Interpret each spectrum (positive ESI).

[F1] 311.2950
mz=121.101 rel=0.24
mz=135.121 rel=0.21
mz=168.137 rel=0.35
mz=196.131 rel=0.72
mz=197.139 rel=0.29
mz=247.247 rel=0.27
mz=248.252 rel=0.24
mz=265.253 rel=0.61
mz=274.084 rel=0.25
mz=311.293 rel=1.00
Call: Ion formula probably C20H39O2+. Much of the strong signal is not assigned to this ion. Eluted at 222 s.

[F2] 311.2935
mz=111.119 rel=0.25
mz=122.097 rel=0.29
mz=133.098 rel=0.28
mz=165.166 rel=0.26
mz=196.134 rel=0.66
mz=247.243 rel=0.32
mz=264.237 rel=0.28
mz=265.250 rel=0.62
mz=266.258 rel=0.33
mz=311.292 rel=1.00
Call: Ion formula probably C20H39O2+. Much of the strong signal is not assigned to this ion. Eluted at 223 s.

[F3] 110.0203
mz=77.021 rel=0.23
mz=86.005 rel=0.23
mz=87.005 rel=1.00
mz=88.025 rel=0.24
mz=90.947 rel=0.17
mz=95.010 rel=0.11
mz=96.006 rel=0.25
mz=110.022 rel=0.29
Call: Probably not a sample metabolite as such: magnesium adduct ion, MgC2H7O2Na+. A better scan would help confirm this. (p = 0.80). Eluted at 225 s.

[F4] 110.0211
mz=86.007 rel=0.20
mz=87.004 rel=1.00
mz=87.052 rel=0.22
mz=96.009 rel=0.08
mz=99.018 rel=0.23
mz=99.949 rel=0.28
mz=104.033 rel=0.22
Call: No annotation. Eluted at 227 s.

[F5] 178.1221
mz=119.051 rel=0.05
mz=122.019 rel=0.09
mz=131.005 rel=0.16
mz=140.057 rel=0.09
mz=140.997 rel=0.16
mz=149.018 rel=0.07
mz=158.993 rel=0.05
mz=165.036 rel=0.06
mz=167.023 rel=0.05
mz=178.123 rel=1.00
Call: Ion formula probably C11H16NO+. A better scan would help confirm this. Eluted at 230 s.

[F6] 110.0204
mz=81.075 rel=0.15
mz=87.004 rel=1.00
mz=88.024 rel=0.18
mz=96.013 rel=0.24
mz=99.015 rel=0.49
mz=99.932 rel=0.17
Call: Probably not a sample metabolite as such: magnesium adduct ion, MgC2H7O2Na+. A better scan would help confirm this. (p = 0.80). Eluted at 232 s.

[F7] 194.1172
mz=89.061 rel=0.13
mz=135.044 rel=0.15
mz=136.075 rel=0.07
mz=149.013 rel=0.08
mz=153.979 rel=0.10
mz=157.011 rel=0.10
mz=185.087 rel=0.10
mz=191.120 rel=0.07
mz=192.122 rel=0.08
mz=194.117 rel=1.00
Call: Ion formula probably C11H16NO2+. Eluted at 233 s.

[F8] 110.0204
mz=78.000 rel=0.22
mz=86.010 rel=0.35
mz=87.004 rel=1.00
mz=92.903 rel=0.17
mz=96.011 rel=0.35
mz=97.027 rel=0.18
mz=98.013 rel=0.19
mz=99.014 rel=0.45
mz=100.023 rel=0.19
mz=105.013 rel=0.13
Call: Probably not a sample metabolite as such: magnesium adduct ion, MgC2H7O2Na+. A better scan would help confirm this. (p = 0.80). Eluted at 235 s.

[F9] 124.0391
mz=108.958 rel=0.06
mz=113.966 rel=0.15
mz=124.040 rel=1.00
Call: The ion is C6H6NO2+. A better scan would help confirm this. Eluted at 240 s.

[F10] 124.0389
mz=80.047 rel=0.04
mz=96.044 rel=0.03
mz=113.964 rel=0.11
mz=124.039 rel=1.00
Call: Ion formula probably C6H6NO2+. Eluted at 243 s.

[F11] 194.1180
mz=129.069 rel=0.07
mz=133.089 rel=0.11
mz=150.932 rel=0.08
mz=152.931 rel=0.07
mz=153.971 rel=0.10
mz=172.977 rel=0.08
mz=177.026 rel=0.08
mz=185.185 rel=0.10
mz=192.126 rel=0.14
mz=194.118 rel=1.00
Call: Ion formula probably C11H16NO2+. A better scan would help confirm this. Eluted at 248 s.

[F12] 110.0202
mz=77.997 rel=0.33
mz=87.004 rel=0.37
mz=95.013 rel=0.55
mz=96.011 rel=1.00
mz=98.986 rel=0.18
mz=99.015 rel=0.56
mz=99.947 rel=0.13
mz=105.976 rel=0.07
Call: Probably not a sample metabolite as such: magnesium adduct ion, MgC2H7O2Na+. A better scan would help confirm this. (p = 0.80). Eluted at 248 s.

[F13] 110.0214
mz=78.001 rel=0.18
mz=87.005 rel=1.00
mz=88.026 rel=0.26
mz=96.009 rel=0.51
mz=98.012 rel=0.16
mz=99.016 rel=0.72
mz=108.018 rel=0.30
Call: No confident match or formula. Eluted at 249 s.

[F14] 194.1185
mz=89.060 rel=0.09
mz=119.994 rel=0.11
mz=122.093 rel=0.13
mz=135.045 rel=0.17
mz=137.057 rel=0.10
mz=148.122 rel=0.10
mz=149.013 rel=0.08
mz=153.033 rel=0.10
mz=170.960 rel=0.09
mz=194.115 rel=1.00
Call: Ion formula probably C11H16NO2+. A better scan would help confirm this. Eluted at 250 s.

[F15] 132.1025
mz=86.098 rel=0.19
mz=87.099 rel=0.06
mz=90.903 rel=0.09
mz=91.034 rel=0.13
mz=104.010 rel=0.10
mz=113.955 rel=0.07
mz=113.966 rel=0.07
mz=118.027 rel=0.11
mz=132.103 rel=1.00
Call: Ion formula probably C6H14NO2+. Eluted at 251 s.

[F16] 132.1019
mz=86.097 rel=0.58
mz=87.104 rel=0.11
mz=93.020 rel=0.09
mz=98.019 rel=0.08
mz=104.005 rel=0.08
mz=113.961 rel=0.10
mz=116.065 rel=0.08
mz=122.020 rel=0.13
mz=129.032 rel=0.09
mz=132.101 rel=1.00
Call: Ion C6H14NO2+, likely [M+H]+ of C6H13NO2; structure open. Eluted at 253 s.

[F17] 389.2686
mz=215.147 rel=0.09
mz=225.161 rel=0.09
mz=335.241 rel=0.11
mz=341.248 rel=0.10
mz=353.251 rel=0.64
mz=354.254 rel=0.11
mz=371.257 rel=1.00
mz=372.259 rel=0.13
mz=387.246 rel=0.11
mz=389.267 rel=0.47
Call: Ion C24H37O4+, likely [M+H]+ of C24H36O4; structure open. Eluted at 255 s.

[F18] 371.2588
mz=119.087 rel=0.14
mz=156.094 rel=0.10
mz=211.146 rel=0.16 ann=C16H19+
mz=259.166 rel=0.10 ann=C17H23O2+
mz=285.136 rel=0.11
mz=311.198 rel=0.14 ann=C21H27O2+
mz=317.220 rel=0.10
mz=353.247 rel=0.60 ann=C24H33O2+
mz=354.254 rel=0.13
mz=371.256 rel=1.00 ann=C24H35O3+ precursor
Call: Ion formula probably C24H35O3+. (p = 0.82). Eluted at 257 s.

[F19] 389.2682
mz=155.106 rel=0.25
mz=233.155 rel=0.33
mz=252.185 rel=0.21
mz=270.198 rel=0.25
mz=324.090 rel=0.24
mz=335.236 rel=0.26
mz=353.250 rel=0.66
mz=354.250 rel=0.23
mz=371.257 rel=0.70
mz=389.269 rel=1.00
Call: Losses from the precursor: H2O to 371.257, 3 H2O to 335.236. Eluted at 259 s.

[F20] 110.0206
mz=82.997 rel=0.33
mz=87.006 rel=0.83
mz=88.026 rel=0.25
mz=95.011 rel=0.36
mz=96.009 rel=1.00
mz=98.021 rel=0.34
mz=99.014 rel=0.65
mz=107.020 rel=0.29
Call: No annotation. Eluted at 259 s.

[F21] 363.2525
mz=133.100 rel=0.18 ann=C10H13+
mz=159.122 rel=0.44
mz=173.135 rel=0.17
mz=253.199 rel=0.31
mz=271.207 rel=0.30 ann=C19H27O+
mz=327.234 rel=1.00 ann=C22H31O2+
mz=328.237 rel=0.20
mz=345.244 rel=0.60 ann=C22H33O3+
mz=346.248 rel=0.29
mz=363.256 rel=0.67 ann=C22H35O4+ precursor
Call: Ion C22H35O4+, likely [M+H]+ of C22H34O4; structure open. Class: Steroids and steroid derivatives. (p = 0.79). Eluted at 272 s.
Ranked candidates: 0.07 CC1C(=O)OC2CC3C4CCC5CC(O)C(O)CC5(C)C4CCC3(C)C21 as [M+H]+ | 0.07 Dinorhyocholic acid, CC(C(=O)O)C1CCC2C3C(O)C(O)C4CC(O)CCC4(C)C3CCC12C as [M+H-H2O]+ | 0.86 other

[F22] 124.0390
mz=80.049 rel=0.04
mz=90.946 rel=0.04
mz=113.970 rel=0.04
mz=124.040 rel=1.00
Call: Ion formula probably C6H6NO2+. Eluted at 275 s.

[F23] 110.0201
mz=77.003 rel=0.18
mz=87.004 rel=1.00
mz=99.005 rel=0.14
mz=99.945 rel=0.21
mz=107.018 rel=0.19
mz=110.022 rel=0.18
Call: Probably not a sample metabolite as such: magnesium adduct ion, MgC2H7O2Na+. A better scan would help confirm this. (p = 0.80). Eluted at 281 s.

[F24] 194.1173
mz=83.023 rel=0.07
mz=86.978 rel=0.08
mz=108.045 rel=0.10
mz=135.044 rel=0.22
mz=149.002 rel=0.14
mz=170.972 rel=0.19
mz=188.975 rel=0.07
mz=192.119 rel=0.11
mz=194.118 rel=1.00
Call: Ion formula probably C11H16NO2+. Eluted at 283 s.

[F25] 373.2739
mz=159.120 rel=0.17
mz=207.133 rel=0.13
mz=210.139 rel=0.09
mz=213.166 rel=0.11
mz=333.274 rel=0.08
mz=355.262 rel=1.00 ann=C24H35O2+
mz=356.272 rel=0.13
mz=371.206 rel=0.10
mz=371.255 rel=0.19
mz=373.274 rel=0.41 ann=C24H37O3+ precursor
Call: Ion C24H37O3+, likely [M+H]+ of C24H36O3; structure open. Class: Steroids and steroid derivatives. (p = 0.74). Eluted at 284 s.

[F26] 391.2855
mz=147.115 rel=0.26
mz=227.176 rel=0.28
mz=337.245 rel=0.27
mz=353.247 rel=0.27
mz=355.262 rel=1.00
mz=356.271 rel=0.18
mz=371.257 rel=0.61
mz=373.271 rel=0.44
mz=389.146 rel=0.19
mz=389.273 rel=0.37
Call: The ion is C24H39O4+. Eluted at 284 s.

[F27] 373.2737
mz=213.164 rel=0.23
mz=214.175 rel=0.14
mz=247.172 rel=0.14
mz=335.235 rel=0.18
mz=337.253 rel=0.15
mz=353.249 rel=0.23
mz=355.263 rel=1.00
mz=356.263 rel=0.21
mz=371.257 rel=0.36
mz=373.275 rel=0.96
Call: Ion formula probably C24H37O3+. Eluted at 285 s.

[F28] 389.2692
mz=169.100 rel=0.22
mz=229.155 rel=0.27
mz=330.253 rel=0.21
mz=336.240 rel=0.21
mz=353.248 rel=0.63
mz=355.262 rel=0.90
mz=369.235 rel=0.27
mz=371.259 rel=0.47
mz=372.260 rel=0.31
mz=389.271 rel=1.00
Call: The ion is C24H37O4+. Possibly formed in the source. Eluted at 285 s.

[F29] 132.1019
mz=86.097 rel=0.94 ann=C5H12N+
mz=90.905 rel=0.06
mz=113.965 rel=0.37
mz=120.028 rel=0.16
mz=122.021 rel=0.10
mz=130.029 rel=0.09
mz=132.101 rel=1.00 ann=C6H14NO2+ precursor
Call: Ion C6H14NO2+, likely [M+H]+ of C6H13NO2; structure open. Class: Carboxylic acids and derivatives. A better scan would help confirm this. (p = 0.89). Eluted at 288 s.
Ranked candidates for C6H13NO2 [M+H]+: 0.27 Isoleucine, CCC(C)C(N)C(=O)O | 0.05 Leucine, CC(C)CC(N)C(=O)O | 0.68 other

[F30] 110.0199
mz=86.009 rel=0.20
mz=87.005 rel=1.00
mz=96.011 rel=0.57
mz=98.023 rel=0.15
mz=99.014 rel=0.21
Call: Probably not a sample metabolite as such: magnesium adduct ion, MgC2H7O2Na+. A better scan would help confirm this. (p = 0.80). Eluted at 292 s.

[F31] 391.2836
mz=145.102 rel=0.15 ann=C11H13+
mz=161.134 rel=0.24 ann=C12H17+
mz=171.115 rel=0.11 ann=C13H15+
mz=273.184 rel=0.12 ann=C18H25O2+
mz=337.250 rel=0.18 ann=C24H33O+
mz=355.262 rel=1.00 ann=C24H35O2+
mz=356.264 rel=0.40
mz=373.276 rel=0.69 ann=C24H37O3+
mz=374.278 rel=0.24
mz=391.279 rel=0.23 ann=C24H39O4+ precursor
Call: Likely cholic acid, CC(CCC(=O)O)C1CCC2C3C(O)CC4CC(O)CCC4(C)C3CC(O)C12C or a close isomer (C24H40O5, [M+H-H2O]+). Class: Steroids and steroid derivatives. (p = 0.73). Eluted at 293 s.
Ranked candidates: 0.35 cholic acid, CC(CCC(=O)O)C1CCC2C3C(O)CC4CC(O)CCC4(C)C3CC(O)C12C as [M+H-H2O]+ | 0.04 CC(CCC(=O)O)C1CCC2C3CCC4CC(O)CCC4(C)C34OC4CC12C as [M+H]+ | 0.04 3beta-Hydroxy-11-oxo-5beta-cholan-24-oic Acid, CC(CCC(=O)O)C1CCC2C3CCC4CC(O)CCC4(C)C3C(=O)CC12C as [M+H]+ | 0.04 CC(CCC(=O)O)C1CCC2C3C(O)CC4CC(O)CCC4(C)C3C(O)CC12C as [M+H-H2O]+ | 0.04 3alpha,12alpha,15alpha-Trihydroxy-5beta-cholan-24-oic Acid, CC(CCC(=O)O)C1CC(O)C2C3CCC4CC(O)CCC4(C)C3CC(O)C12C as [M+H-H2O]+ | 0.49 other

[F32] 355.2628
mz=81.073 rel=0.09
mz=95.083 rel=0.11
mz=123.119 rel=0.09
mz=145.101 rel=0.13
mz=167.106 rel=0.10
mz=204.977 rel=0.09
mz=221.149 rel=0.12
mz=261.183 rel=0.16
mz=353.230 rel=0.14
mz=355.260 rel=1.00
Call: Ion formula probably C24H35O2+. Eluted at 295 s.

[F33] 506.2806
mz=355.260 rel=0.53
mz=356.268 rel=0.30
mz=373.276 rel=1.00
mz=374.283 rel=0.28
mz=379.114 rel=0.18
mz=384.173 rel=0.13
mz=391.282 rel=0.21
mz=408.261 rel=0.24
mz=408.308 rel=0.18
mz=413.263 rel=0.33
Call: Ion formula probably C24H44NO8S+. Another ion of the same compound would help confirm this. Eluted at 295 s.

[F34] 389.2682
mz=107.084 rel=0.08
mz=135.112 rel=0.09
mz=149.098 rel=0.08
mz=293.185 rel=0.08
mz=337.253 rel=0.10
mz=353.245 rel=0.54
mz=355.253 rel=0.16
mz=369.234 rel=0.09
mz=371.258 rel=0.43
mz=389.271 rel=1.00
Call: The ion is C24H37O4+. Eluted at 296 s.

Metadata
Species: Mus musculus
Acquired on: maXis
Preparation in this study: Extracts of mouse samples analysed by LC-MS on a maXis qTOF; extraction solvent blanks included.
Run details: model: MUP-uPA; genotype: wild type
Title: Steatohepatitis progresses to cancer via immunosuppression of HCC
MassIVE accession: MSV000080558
